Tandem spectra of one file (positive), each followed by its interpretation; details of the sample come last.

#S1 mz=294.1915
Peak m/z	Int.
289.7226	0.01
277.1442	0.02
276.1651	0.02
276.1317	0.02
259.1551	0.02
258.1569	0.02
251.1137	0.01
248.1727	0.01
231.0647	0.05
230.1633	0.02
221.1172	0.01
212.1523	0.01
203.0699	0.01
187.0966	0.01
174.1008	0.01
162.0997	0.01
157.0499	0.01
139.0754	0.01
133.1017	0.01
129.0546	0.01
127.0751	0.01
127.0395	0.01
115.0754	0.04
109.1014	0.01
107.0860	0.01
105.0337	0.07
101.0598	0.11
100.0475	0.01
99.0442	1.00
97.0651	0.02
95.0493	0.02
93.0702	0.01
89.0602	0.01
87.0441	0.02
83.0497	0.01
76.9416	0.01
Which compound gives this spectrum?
Tentative composition C13H28NO6+. RT 5.3 min.
Peak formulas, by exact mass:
105.0337 C7H5O+
101.0598 C5H9O2+
99.0442 C5H7O2+

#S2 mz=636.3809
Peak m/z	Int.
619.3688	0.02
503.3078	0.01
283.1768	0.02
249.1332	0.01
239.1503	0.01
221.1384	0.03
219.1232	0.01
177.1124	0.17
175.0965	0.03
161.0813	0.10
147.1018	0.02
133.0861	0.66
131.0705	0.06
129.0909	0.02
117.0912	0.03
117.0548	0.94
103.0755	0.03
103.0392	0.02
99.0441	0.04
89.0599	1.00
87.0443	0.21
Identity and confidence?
Likely COC(=O)COCCOCCOCCOCCOCCOCCOCCOCCOCCOCCOCCOCCO (C27H54O15, [M+NH4]+). Likely class: Carboxylic acids and derivatives. RT 5.3 min.
Peak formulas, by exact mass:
177.1124 C8H17O4+
161.0813 C7H13O4+
133.0861 C6H13O3+
131.0705 C6H11O3+
117.0548 C5H9O3+
99.0441 C5H7O2+
89.0599 C4H9O2+
87.0443 C4H7O2+
Structure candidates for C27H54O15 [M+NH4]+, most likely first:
0.72 COC(=O)COCCOCCOCCOCCOCCOCCOCCOCCOCCOCCOCCOCCO
0.06 O=C(O)CCOCCOCCOCCOCCOCCOCCOCCOCCOCCOCCOCCOCCO
0.22 other

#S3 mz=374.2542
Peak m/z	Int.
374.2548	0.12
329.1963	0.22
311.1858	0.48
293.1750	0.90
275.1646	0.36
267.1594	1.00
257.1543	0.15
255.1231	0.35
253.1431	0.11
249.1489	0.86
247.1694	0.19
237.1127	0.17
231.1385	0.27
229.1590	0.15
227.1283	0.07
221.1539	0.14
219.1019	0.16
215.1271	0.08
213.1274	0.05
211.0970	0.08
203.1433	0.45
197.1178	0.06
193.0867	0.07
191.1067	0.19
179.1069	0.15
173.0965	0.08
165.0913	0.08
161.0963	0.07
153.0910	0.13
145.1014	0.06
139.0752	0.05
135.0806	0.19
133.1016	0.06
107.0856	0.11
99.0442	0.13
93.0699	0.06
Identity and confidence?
Likely calcium adduct ion: CaC14H39N4O3Na+. RT 5.3 min.

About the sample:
Source given for the study: environmental samples
Mass spectrometer: Q Exactive
Study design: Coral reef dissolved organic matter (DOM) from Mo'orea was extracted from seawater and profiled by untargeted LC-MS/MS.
Method: Q Exactive LC-MS/MS, PPL extract
Setting: coral reef, Mo'orea
Material: seawater DOM (PPL extract)
Title: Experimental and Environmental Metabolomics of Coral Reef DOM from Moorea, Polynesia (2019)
